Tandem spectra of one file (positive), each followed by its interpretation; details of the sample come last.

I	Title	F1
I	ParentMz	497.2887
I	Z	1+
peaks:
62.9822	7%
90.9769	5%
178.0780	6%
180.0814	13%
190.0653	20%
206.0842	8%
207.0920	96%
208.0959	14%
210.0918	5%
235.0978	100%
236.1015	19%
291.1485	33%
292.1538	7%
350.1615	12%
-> Tentative composition C26H37N6O4+. (p = 0.51). Elutes at 234 s.
Peak formulas, by exact mass: m/z 350.1615 C19H20N5O2+; m/z 210.0918 C14H12NO+; m/z 207.0920 C14H11N2+; m/z 190.0653 C14H8N+; m/z 180.0814 C13H10N+

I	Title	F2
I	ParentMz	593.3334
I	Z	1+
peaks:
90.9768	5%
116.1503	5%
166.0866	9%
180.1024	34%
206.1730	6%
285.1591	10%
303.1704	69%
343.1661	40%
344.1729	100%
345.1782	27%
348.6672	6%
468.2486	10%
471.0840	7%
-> Tentative composition C33H45N4O6+. This ion alone may not settle the call. (p = 0.72). Elutes at 235 s.
Peak formulas, by exact mass: m/z 468.2486 C26H34N3O5+; m/z 344.1729 C19H24N2O4+•; m/z 343.1661 C19H23N2O4+; m/z 303.1704 C17H23N2O3+; m/z 285.1591 C17H21N2O2+; m/z 180.1024 C10H14NO2+; m/z 166.0866 C9H12NO2+

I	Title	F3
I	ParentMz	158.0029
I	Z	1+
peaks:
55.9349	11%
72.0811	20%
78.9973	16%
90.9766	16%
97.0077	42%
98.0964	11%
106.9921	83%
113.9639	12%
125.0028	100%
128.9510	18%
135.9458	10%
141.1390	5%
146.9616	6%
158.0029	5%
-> Formula: undetermined. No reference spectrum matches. Elutes at 235 s.
